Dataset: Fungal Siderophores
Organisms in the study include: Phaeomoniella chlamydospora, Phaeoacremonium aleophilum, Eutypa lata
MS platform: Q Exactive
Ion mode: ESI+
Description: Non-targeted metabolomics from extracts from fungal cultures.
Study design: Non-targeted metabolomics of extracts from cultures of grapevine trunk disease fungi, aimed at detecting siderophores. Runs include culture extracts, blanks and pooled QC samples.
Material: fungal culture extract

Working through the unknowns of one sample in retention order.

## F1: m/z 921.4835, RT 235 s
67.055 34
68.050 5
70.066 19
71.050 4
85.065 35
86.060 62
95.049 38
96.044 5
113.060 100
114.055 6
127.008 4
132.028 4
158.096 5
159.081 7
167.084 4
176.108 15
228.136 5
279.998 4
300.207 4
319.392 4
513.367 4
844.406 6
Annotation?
By mass alone: 114.055 C5H8NO2+, 86.060 C4H8NO+, 70.066 C4H8N+, 68.050 C4H6N+, 67.055 C5H7+. Possible markers: 70.066 (proline immonium). No formula scored well. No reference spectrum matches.

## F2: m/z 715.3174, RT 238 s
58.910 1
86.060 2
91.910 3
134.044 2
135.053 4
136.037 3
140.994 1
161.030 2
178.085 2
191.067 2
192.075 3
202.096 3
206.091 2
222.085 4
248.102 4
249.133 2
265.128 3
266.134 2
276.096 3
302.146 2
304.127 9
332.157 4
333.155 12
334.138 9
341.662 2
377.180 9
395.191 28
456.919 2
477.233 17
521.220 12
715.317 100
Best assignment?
By mass alone: 86.060 C4H8NO+. No formula scored well. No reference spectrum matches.

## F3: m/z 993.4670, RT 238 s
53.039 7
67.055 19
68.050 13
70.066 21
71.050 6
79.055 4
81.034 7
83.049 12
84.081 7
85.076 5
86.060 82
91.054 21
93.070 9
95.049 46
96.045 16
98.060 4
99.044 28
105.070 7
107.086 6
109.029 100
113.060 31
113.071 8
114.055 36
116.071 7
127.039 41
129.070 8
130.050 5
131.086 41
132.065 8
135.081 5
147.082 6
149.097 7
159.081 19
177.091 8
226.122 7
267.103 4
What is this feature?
By mass alone: 132.065 C5H10NO3+, 131.086 C10H11+, 129.070 C10H9+, 116.071 C5H10NO2+, 114.055 C5H8NO2+, 113.071 C5H9N2O+, 107.086 C8H11+, 105.070 C8H9+, 93.070 C7H9+, 91.054 C7H7+, 86.060 C4H8NO+, 84.081 C5H10N+, 70.066 C4H8N+, 68.050 C4H6N+, 67.055 C5H7+, 53.039 C4H5+. Possible markers: 91.054 (benzyl or tropylium), 70.066 (proline immonium). No formula scored well. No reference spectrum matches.

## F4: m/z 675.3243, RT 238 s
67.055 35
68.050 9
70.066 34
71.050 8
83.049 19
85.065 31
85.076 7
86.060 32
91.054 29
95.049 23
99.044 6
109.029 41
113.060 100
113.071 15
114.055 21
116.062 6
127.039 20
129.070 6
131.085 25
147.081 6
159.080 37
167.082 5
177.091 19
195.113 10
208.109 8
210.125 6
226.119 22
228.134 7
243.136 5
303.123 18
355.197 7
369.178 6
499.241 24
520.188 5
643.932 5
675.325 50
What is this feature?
By mass alone: 129.070 C10H9+, 114.055 C5H8NO2+, 113.071 C5H9N2O+, 91.054 C7H7+, 86.060 C4H8NO+, 85.076 C4H9N2+, 70.066 C4H8N+, 68.050 C4H6N+, 67.055 C5H7+. Possible markers: 91.054 (benzyl or tropylium), 70.066 (proline immonium). No formula scored well. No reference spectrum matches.

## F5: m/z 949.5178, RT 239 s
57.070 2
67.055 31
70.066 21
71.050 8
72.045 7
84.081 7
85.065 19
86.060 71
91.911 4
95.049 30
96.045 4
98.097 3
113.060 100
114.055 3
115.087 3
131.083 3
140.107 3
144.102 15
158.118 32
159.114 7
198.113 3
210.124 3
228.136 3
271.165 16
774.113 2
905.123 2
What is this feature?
By mass alone: 86.060 C4H8NO+, 84.081 C5H10N+, 72.045 C3H6NO+, 70.066 C4H8N+, 67.055 C5H7+. Possible markers: 70.066 (proline immonium). No formula scored well. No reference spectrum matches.

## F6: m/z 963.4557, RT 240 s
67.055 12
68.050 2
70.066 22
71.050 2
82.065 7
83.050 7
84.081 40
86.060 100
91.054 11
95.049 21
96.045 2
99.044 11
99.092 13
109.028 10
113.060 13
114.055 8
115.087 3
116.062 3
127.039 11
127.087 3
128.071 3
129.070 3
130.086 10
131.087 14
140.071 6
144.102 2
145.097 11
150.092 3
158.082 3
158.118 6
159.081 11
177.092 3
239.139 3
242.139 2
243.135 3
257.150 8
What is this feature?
By mass alone: 114.055 C5H8NO2+, 99.092 C5H11N2+, 91.054 C7H7+, 86.060 C4H8NO+, 84.081 C5H10N+, 82.065 C5H8N+, 70.066 C4H8N+, 67.055 C5H7+. Possible markers: 84.081 (lysine or pipecolate immonium), 70.066 (proline immonium). No formula scored well. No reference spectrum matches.

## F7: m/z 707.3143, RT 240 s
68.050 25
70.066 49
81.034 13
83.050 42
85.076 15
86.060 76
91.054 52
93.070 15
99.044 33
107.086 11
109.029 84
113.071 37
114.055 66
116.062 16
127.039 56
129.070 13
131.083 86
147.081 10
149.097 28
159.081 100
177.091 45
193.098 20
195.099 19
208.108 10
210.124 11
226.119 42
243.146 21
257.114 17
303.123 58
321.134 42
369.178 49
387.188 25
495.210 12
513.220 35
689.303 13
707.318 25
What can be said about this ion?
Precursor loses H2O to 689.303. By mass alone: 114.055 C5H8NO2+, 113.071 C5H9N2O+, 107.086 C8H11+, 93.070 C7H9+, 91.054 C7H7+, 86.060 C4H8NO+, 85.076 C4H9N2+, 70.066 C4H8N+, 68.050 C4H6N+. Possible markers: 91.054 (benzyl or tropylium), 70.066 (proline immonium). No formula scored well. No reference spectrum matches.

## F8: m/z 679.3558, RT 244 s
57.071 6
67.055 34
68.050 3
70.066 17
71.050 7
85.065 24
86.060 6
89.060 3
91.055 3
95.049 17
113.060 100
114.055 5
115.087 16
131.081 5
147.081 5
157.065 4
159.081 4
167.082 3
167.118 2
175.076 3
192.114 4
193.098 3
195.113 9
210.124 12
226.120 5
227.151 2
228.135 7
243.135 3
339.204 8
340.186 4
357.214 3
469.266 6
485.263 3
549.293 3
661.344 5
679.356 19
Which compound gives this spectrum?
By mass alone: 115.087 C5H11N2O+, 86.060 C4H8NO+, 70.066 C4H8N+, 67.055 C5H7+, 57.071 C4H9+. Possible markers: 70.066 (proline immonium). Tentative formulas, best first: C38H51N2O9+ (100% of fragment height). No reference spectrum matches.

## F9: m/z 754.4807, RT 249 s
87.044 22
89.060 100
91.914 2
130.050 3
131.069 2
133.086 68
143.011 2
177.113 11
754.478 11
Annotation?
Tentatively OCCCOCCOCCOCCOCCOCCOCCOCCOCCOCCOCCOCCOCCOCCOCCOCCO or a related isomer (C33H68O17, [M+NH4]+).
Assigned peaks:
- 754.478: C33H72NO17+ (precursor)
- 177.113: C8H17O4+
- 133.086: C6H13O3+
- 89.060: C4H9O2+
- 87.044: C4H7O2+
Structure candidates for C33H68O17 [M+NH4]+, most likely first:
- COCCOCCOCCOCCOCCOCCOCCOCCOCCOCCOCCOCCOCCOCCOCCOCCO, p=0.30
- OCCCOCCOCCOCCOCCOCCOCCOCCOCCOCCOCCOCCOCCOCCOCCOCCO, p=0.04
- not listed, p=0.66

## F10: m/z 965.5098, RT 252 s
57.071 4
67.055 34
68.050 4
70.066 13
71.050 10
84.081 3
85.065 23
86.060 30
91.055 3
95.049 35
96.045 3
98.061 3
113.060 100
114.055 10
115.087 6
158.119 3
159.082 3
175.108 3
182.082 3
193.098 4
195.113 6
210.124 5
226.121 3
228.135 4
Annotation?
By mass alone: 115.087 C5H11N2O+, 114.055 C5H8NO2+, 86.060 C4H8NO+, 70.066 C4H8N+, 67.055 C5H7+. No formula scored well. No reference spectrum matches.

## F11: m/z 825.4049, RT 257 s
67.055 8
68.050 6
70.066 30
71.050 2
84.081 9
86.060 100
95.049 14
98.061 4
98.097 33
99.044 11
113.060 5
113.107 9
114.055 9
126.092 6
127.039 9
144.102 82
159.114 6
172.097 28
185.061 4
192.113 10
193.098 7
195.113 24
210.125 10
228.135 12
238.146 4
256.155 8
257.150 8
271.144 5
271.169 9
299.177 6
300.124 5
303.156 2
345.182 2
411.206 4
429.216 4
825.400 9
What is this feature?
By mass alone: 114.055 C5H8NO2+, 113.107 C6H13N2+, 98.097 C6H12N+, 86.060 C4H8NO+, 84.081 C5H10N+, 70.066 C4H8N+, 68.050 C4H6N+, 67.055 C5H7+. Possible markers: 70.066 (proline immonium). No formula scored well. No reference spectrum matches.

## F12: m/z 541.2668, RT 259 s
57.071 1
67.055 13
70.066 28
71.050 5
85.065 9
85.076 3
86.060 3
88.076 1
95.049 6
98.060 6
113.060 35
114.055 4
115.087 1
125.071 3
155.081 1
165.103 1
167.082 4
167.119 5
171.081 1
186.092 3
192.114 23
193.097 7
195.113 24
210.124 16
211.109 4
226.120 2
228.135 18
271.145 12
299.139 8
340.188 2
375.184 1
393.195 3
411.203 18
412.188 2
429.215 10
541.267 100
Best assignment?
Likely formula C28H36N4O7 ([M+H]+, ion C28H37N4O7+).
Assigned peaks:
- 541.267: C28H37N4O7+ (precursor)
- 299.139: C17H19N2O3+
- 271.145: C16H19N2O2+
- 228.135: C10H18N3O3+
- 211.109: C10H15N2O3+
- 210.124: C10H16N3O2+
- 195.113: C10H15N2O2+
- 193.097: C10H13N2O2+
- 192.114: C10H14N3O+
- 186.092: C12H12NO+
- 167.119: C9H15N2O+
- 167.082: C8H11N2O2+
- 165.103: C9H13N2O+
- 125.071: C6H9N2O+
- 114.055: C5H8NO2+
- 113.060: C6H9O2+
- 98.060: C5H8NO+
- 95.049: C6H7O+
- 86.060: C4H8NO+
- 85.076: C4H9N2+
- 85.065: C5H9O+
- 71.050: C4H7O+
- 70.066: C4H8N+
- 67.055: C5H7+

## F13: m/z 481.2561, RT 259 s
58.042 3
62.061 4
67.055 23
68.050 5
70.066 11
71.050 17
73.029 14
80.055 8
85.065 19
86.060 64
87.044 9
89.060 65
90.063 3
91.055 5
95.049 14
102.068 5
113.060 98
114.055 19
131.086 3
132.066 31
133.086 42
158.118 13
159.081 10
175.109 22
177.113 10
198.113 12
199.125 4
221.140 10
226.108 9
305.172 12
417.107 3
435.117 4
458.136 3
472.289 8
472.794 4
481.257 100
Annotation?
By mass alone: 114.055 C5H8NO2+, 89.060 C4H9O2+, 87.044 C4H7O2+, 86.060 C4H8NO+, 73.029 C3H5O2+, 70.066 C4H8N+, 67.055 C5H7+. Possible markers: 89.060 (polyethylene glycol unit). No formula scored well. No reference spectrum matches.

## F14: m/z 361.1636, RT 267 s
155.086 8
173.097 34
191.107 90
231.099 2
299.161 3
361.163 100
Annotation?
Likely formula C18H26O6 ([M+Na]+, ion C18H26NaO6+).
Assigned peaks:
- 361.163: C18H26NaO6+ (precursor)
- 191.107: C12H15O2+
- 173.097: C12H13O+
- 155.086: C12H11+

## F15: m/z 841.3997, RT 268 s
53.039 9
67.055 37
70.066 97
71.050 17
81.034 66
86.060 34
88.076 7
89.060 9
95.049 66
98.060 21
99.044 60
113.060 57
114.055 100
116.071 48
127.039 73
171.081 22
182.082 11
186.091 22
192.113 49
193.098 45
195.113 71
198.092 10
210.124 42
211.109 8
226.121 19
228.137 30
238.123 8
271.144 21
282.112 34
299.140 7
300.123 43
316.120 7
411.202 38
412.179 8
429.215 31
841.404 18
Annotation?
By mass alone: 116.071 C5H10NO2+, 114.055 C5H8NO2+, 89.060 C4H9O2+, 88.076 C4H10NO+, 86.060 C4H8NO+, 70.066 C4H8N+, 67.055 C5H7+, 53.039 C4H5+. Possible markers: 70.066 (proline immonium). No formula scored well. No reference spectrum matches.

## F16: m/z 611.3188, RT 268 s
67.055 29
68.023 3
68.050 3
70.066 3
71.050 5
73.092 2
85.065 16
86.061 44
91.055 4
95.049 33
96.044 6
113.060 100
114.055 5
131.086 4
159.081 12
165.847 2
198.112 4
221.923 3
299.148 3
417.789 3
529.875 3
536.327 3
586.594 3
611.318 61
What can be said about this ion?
By mass alone: 86.061 C4H8NO+, 67.055 C5H7+. No formula scored well. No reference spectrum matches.
